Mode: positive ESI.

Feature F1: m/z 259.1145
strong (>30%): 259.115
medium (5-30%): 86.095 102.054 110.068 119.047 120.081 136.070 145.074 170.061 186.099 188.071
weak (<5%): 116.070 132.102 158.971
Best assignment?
Fragments with one fitting formula: 116.070 C5H10NO2+, 102.054 C4H8NO2+, 86.095 C5H12N+. Possible markers: 86.095 (leucine or isoleucine immonium). Retention 1.9 min.

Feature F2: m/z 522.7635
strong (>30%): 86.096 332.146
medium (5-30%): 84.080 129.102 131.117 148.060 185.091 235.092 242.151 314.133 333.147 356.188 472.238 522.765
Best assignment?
Fragments with one fitting formula: 86.096 C5H12N+, 84.080 C5H10N+. Possible markers: 86.096 (leucine or isoleucine immonium), 84.080 (lysine or pipecolate immonium). Retention 2.1 min.

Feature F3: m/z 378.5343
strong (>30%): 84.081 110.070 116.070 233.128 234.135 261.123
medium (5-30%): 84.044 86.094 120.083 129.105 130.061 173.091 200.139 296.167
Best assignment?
Fragments with one fitting formula: 173.091 C7H13N2O3+, 116.070 C5H10NO2+, 84.081 C5H10N+, 84.044 C4H6NO+. Possible markers: 84.081 (lysine or pipecolate immonium), 84.044 (glutamate or glutamine fragment). Retention 2.0 min.

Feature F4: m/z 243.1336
strong (>30%): 84.045 [C4H6NO+] 86.096 [C5H12N+] 197.128 [C10H17N2O2+] 225.121
medium (5-30%): 87.099 110.070 120.083 141.070 141.103 158.098 167.064 198.132 226.122 243.136
What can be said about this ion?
Ion C11H19N2O4+, likely [M+H]+ of C11H18N2O4; structure open. Class: Carboxylic acids and derivatives. This scan alone may not settle the call. Retention 2.0 min.
Candidates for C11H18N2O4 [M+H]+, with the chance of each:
  Pyroglutamylleucine, CC(C)CC(NC(=O)C1CCC(=O)N1)C(=O)O, p=0.08
  PyroglutamylIsoleucine, CCC(C)C(NC(=O)C1CCC(=O)N1)C(=O)O, p=0.06
  something else, p=0.86

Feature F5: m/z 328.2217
strong (>30%): 86.095 [C5H12N+] 116.070 [C5H10NO2+] 183.149 [C10H19N2O+] 185.165 [C10H21N2O+] 213.159 [C11H21N2O2+]
medium (5-30%): 84.080 [C5H10N+] 104.052 110.070 129.100 186.166 203.096 211.144 [C11H19N2O2+] 229.156 [C14H19N3+•] 244.167
What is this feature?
[M+H]+ of C16H29N3O4; a weak lead is Ile-Val-Pro, CCC(C)C(N)C(=O)NC(C(=O)N1CCCC1C(=O)O)C(C)C or something close to it. Class: Carboxylic acids and derivatives. Retention 2.1 min.
Candidates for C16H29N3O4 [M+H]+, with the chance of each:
  Val-Leu-Pro, CC(C)CC(NC(=O)C(N)C(C)C)C(=O)N1CCCC1C(=O)O, p=0.29
  Val-Ile-Pro, CCC(C)C(NC(=O)C(N)C(C)C)C(=O)N1CCCC1C(=O)O, p=0.15
  Ile-Val-Pro, CCC(C)C(N)C(=O)NC(C(=O)N1CCCC1C(=O)O)C(C)C, p=0.03
  Leu-Val-Pro, CC(C)CC(N)C(=O)NC(C(=O)N1CCCC1C(=O)O)C(C)C, p=0.03
  something else, p=0.50

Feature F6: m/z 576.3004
strong (>30%): 110.071 [C5H8N3+] 217.119 [C9H17N2O4+] 314.171 [C14H24N3O5+] 576.296 [C28H42N5O8+ (precursor)]
medium (5-30%): 86.096 [C5H12N+] 155.092 [C6H11N4O+] 235.119 245.129 [C14H17N2O2+] 266.125 [C11H16N5O3+] 288.192 [C13H26N3O4+] 315.173 331.163 419.720 428.216
Identity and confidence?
Best ion formula, uncertain: C28H42N5O8+. This scan alone may not settle the call. Retention 2.0 min.

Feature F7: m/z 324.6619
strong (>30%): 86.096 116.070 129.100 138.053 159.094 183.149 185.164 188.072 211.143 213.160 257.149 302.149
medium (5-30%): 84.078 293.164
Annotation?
Fragments with one fitting formula: 116.070 C5H10NO2+, 86.096 C5H12N+. Possible markers: 86.096 (leucine or isoleucine immonium). Retention 2.1 min.

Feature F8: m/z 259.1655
strong (>30%): 84.081 [C5H10N+] 130.087 [C6H12NO2+] 136.074 259.164 [C12H23N2O4+ (precursor)]
medium (5-30%): 85.063 110.068 119.044 [C3H7N2O3+] 129.101 [C6H13N2O+] 147.113 [C6H15N2O2+] 156.078 168.138 [C10H18NO+] 170.063 181.094 241.157
What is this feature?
Ion C12H23N2O4+, likely [M+H]+ of C12H22N2O4; structure open. Class: Carboxylic acids and derivatives. Retention 1.9 min.
Candidates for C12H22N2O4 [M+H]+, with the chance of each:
  N6-Cyclopentyloxycarbon-yl-lysine (Cyc), NC(CCCCNC(=O)OC1CCCC1)C(=O)O, p=0.10
  NCCCCC(NC(=O)C1CCOCC1)C(=O)O (in silico), p=0.04
  something else, p=0.86

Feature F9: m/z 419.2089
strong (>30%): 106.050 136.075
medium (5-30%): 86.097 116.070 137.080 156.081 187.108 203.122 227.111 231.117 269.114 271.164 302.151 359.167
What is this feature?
Fragments with one fitting formula: 156.081 C11H10N+, 116.070 C5H10NO2+, 106.050 C3H8NO3+, 86.097 C5H12N+. Possible markers: 86.097 (leucine or isoleucine immonium). Retention 2.0 min.

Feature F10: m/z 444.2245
strong (>30%): 444.226 [C22H30N5O5+ (precursor)]
medium (5-30%): 84.045 [C4H6NO+] 84.080 [C5H10N+] 110.070 [C5H8N3+] 129.103 [C6H13N2O+] 130.064 132.081 [C9H10N+] 136.074 147.078 [C8H9N3+•] 147.111 159.088 169.072 [C6H9N4O2+] 245.115 270.126 [C20H16N+]
Best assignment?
Best ion formula, uncertain: C22H30N5O5+. Retention 1.9 min.
Candidates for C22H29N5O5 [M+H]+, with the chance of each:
  PyroGlu-Trp-Lys, NCCCCC(NC(=O)C(Cc1c[nH]c2ccccc12)NC(=O)C1CCC(=O)N1)C(=O)O, p=0.32
  NCCCCC(NC(=O)C1CCC(=O)N1)C(=O)NC(Cc1c[nH]c2ccccc12)C(=O)O, p=0.04
  something else, p=0.64

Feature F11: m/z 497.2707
strong (>30%): 230.114 [C9H16N3O4+] 259.115 [C8H15N6O4+]
medium (5-30%): 86.095 [C5H12N+] 110.071 [C5H8N3+] 116.070 [C5H10NO2+] 120.081 [C8H10N+] 127.086 [C6H11N2O+] 133.061 [C4H9N2O3+] 155.081 [C7H11N2O2+] 231.116 260.119 263.138 [C14H19N2O3+] 268.166 497.274 [C22H37N6O7+ (precursor)]
What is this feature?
[M+H]+ of C22H36N6O7; a weak lead is CCC(C)C(NC(=O)C1CCCN1C(=O)CN)C(=O)N1CCCC1C(=O)NC(CC(N)=O)C(=O)O or something close to it. Class: Polypeptides. Retention 2.0 min.
Candidates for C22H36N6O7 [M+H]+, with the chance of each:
  CCC(C)C(NC(=O)C1CCCN1C(=O)CN)C(=O)N1CCCC1C(=O)NC(CC(N)=O)C(=O)O, p=0.23
  CCC(C)C(NC(=O)CNC(=O)C1CCCN1)C(=O)N1CCCC1C(=O)NC(CC(N)=O)C(=O)O (in silico), p=0.04
  CC(C)CC(NC(=O)C1CCCN1C(=O)CN)C(=O)N1CCCC1C(=O)NC(CC(N)=O)C(=O)O (in silico), p=0.03
  something else, p=0.70

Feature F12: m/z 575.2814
strong (>30%): 213.122 [C10H17N2O3+] 245.127 428.216 575.282 [C27H39N6O8+ (precursor)]
medium (5-30%): 120.079 [C8H10N+] 198.121 214.126 216.099 216.123 217.133 [C13H17N2O+] 226.118 [C10H16N3O3+] 313.151 331.161 [C13H23N4O6+] 343.188
Which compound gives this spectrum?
[M+H]+ of C27H38N6O8; a weak lead is NC(=O)CCC(NC(=O)C1CCCN1C(=O)C1CCCN1C(=O)C(N)Cc1ccccc1)C(=O)NC(CO)C(=O)O or something close to it. Retention 1.9 min.
Candidates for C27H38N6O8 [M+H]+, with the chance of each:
  NC(=O)CCC(NC(=O)C1CCCN1C(=O)C1CCCN1C(=O)C(N)Cc1ccccc1)C(=O)NC(CO)C(=O)O, p=0.69
  something else, p=0.31

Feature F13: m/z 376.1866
strong (>30%): 86.097 [C5H12N+] 116.070 [C5H10NO2+] 136.076 [C8H10NO+] 233.126 [C13H17N2O2+] 261.122 [C14H17N2O3+]
medium (5-30%): 84.080 [C5H10N+] 110.071 [C5H8N3+] 120.081 [C8H10N+] 130.064 [C9H8N+] 138.055 [C7H8NO2+] 155.084 202.052 264.103 [C17H14NO2+] 281.155
What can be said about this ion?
Ion C19H26N3O5+, likely [M+H]+ of C19H25N3O5; structure open. Retention 1.9 min.
Candidates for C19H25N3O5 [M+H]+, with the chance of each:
  Pro-Tyr-Pro, O=C(NC(Cc1ccc(O)cc1)C(=O)N1CCCC1C(=O)O)C1CCCN1, p=0.29
  Tyr-Pro-Pro, NC(Cc1ccc(O)cc1)C(=O)N1CCCC1C(=O)N1CCCC1C(=O)O, p=0.10
  something else, p=0.61

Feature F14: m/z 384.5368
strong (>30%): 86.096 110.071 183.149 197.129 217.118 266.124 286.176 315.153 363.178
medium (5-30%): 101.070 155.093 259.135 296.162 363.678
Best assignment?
Fragments with one fitting formula: 110.071 C5H8N3+, 101.070 C4H9N2O+, 86.096 C5H12N+. Possible markers: 110.071 (histidine immonium), 86.096 (leucine or isoleucine immonium). Retention 2.0 min.

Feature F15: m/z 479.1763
strong (>30%): 251.083
medium (5-30%): 120.079 [C6H11NNa+] 173.092 [C7H13N2O3+] 252.090 253.081 270.146
weak (<5%): 86.098 136.075 [C8H10NO+] 192.128 199.108 203.097 253.131 284.161 319.107
Which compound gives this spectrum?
Best ion formula, uncertain: C20H32N4NaO4S2+. This scan alone may not settle the call. Retention 1.9 min.

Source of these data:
Organism listed for the study: Homo sapiens
Instrument: maXis
Preparation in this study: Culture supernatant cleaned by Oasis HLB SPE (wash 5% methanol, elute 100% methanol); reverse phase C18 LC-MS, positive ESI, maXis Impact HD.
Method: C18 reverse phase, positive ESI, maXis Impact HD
Medium: tryptic soy broth
Strain: Streptococcus sanguinis CC94A
Extract: SPE, 100% methanol elution
Material: culture supernatant
Setting: aerobic
Study: HMP cultures full set
MassIVE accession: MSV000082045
